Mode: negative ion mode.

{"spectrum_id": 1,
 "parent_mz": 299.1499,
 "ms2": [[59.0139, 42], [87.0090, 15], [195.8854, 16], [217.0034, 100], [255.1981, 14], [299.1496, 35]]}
Ion formula probably C15H23O6-. Another ion of the same compound would help confirm this. The spectrum may be mixed. Eluted at 137 s. CE 30.

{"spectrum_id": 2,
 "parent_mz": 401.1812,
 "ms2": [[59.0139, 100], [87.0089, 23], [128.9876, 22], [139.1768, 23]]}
Ion formula probably C19H29O9-. Confidence 0.85. The spectrum may be mixed. Eluted at 138 s. CE 30.
Peak formulas, by exact mass: m/z 59.0139 C2H3O2-; m/z 87.0089 C3H3O3-

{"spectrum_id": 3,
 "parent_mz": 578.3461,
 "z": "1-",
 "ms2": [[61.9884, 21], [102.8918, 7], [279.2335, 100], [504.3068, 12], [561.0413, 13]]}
Ion formula probably C28H53NO9P-. Confidence 0.68. Eluted at 137 s. CE 30.
Peak formulas, by exact mass: m/z 279.2335 C18H31O2-

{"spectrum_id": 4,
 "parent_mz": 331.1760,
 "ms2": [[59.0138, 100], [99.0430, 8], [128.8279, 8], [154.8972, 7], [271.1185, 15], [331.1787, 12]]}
Composition C16H27O7-; not identified further. This scan alone may not settle the call. Confidence 0.96. The spectrum may be mixed. Eluted at 138 s. CE 30.
Peak formulas, by exact mass: m/z 59.0138 C2H3O2-; m/z 271.1185 C13H19O6- (loss of C3H8O); m/z 331.1787 C16H27O7- (precursor)

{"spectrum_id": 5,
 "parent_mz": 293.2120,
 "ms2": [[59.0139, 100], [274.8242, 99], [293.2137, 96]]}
Composition C18H29O3-; not identified further. This scan alone may not settle the call. Confidence 0.96. The spectrum may be mixed. Eluted at 138 s. CE 30.
Peak formulas, by exact mass: m/z 59.0139 C2H3O2-; m/z 293.2137 C18H29O3- (precursor)

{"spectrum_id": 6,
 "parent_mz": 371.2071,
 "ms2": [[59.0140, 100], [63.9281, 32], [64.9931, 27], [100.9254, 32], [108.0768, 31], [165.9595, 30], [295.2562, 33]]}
Ion formula probably C19H31O7-. Much of the strong signal is not assigned to this ion. The spectrum may be mixed. Eluted at 136 s. CE 30.

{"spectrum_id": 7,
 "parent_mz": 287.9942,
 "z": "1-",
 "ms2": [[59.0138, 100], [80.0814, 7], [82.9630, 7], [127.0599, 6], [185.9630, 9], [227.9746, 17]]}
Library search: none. Tentative formulas, best first: C8H8N3O5P2-, score 0.36. Eluted at 137 s. CE 30.

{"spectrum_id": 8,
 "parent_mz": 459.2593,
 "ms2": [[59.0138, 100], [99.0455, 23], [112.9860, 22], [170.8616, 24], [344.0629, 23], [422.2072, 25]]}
Ion formula probably C23H39O9-. Confidence 0.65. The spectrum may be mixed. Eluted at 138 s. CE 30.
Peak formulas, by exact mass: m/z 59.0138 C2H3O2-; m/z 99.0455 C5H7O2-

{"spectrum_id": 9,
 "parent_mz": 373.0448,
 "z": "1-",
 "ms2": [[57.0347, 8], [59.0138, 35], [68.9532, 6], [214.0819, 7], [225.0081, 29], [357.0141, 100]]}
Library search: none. Tentative formulas, best first: C11H17O12S-, score 0.09. The spectrum may be mixed. Eluted at 137 s. CE 30.

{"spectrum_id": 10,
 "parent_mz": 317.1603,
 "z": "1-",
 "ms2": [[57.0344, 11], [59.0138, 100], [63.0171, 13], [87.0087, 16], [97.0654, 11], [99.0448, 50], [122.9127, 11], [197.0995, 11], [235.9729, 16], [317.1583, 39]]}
Ion formula probably C15H25O7-. Confidence 0.84. The spectrum may be mixed. Eluted at 137 s. CE 30.
Peak formulas, by exact mass: m/z 57.0344 C3H5O-; m/z 59.0138 C2H3O2-; m/z 87.0087 C3H3O3-; m/z 97.0654 C6H9O-; m/z 99.0448 C5H7O2-; m/z 317.1583 C15H25O7- (precursor)

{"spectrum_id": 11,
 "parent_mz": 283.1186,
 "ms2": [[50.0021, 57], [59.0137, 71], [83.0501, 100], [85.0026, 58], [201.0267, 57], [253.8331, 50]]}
Ion formula probably C14H19O6-. This scan alone may not settle the call. The spectrum may be mixed. Eluted at 137 s. CE 30.

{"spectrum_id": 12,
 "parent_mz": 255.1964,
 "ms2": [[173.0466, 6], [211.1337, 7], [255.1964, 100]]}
Ion formula probably C15H27O3-. Confidence 0.66. The spectrum may be mixed. Eluted at 137 s. CE 30.
Peak formulas, by exact mass: m/z 211.1337 C12H19O3- (loss of C3H8); m/z 255.1964 C15H27O3- (precursor)

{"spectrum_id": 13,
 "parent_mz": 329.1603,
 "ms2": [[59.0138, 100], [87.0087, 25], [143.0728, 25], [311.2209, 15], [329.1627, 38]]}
Ion formula probably C16H25O7-. This scan alone may not settle the call. Confidence 0.72. The spectrum may be mixed. Eluted at 137 s. CE 30.
Peak formulas, by exact mass: m/z 59.0138 C2H3O2-; m/z 87.0087 C3H3O3-; m/z 329.1627 C16H25O7- (precursor)

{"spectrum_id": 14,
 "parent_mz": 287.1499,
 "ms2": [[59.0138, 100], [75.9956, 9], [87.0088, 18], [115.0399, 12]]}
Ion formula probably C14H23O6-. Confidence 0.80. The spectrum may be mixed. Eluted at 138 s. CE 30.
Peak formulas, by exact mass: m/z 59.0138 C2H3O2-; m/z 87.0088 C3H3O3-; m/z 115.0399 C5H7O3-

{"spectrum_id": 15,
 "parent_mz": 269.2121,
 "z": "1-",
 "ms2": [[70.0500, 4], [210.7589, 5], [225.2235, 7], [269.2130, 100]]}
Ion formula probably C16H29O3-. The spectrum may be mixed. Eluted at 137 s. CE 30.

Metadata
Source: Caenorhabditis elegans
Mass spectrometer: Thermo Orbitrap ID-X Tribrid
Sample: method: negative mode lipidomics, C18; genotype: osm-8(dr170) mutant; material: whole worms (day 1 adults); medium: NGM plates with OP50, 51 mM NaCl; time: day 1 adult; sample source: C.Elegans tissue
Title: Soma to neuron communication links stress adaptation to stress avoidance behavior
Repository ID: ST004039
